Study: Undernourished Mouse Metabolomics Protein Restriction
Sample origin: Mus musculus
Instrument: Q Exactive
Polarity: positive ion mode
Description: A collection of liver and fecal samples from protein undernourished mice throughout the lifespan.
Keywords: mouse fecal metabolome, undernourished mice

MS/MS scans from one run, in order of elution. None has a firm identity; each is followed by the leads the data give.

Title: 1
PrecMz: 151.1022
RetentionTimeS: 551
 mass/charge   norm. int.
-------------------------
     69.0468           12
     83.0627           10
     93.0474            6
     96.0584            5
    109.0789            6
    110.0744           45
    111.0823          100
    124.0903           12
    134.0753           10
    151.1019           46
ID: Losses from the precursor: NH3 to 134.0753, HCN to 124.0903.

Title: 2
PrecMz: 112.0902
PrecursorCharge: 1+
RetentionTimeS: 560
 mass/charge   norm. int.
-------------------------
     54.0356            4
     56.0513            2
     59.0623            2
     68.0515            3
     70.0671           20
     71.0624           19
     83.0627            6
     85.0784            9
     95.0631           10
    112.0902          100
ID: Losses from the precursor: NH3 to 95.0631, HCN to 85.0784.

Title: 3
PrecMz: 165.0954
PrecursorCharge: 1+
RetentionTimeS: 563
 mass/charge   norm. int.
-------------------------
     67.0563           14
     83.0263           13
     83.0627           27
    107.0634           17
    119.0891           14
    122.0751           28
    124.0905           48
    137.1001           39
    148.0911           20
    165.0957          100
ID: Losses from the precursor: CO to 137.1001, CH2O2 to 119.0891.

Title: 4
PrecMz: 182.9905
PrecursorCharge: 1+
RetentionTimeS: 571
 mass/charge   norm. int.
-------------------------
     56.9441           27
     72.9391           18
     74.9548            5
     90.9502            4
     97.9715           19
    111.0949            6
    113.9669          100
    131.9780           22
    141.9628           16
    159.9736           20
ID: Reads as inorganic or metal-containing ion. Confidence 0.80.

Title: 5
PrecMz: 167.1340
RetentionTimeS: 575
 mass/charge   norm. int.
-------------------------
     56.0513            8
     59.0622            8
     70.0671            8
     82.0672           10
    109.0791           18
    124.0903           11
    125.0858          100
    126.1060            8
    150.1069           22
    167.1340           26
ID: Losses from the precursor: NH3 to 150.1069, C3H6 to 125.0858.

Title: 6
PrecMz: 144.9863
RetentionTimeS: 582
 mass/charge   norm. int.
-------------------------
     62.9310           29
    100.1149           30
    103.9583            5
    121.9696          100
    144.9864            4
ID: Reads as inorganic or metal-containing ion. Confidence 0.80.

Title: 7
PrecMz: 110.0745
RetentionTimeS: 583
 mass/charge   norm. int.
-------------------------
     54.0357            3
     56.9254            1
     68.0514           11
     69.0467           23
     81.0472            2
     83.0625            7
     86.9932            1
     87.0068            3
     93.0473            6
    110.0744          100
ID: Losses from the precursor: NH3 to 93.0473, HCN to 83.0625.

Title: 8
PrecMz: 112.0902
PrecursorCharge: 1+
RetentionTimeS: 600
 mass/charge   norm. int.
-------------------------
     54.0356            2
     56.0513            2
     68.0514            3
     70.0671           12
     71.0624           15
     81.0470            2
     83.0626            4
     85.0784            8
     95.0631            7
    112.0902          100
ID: Losses from the precursor: NH3 to 95.0631, HCN to 85.0784, CH5N to 81.0470.
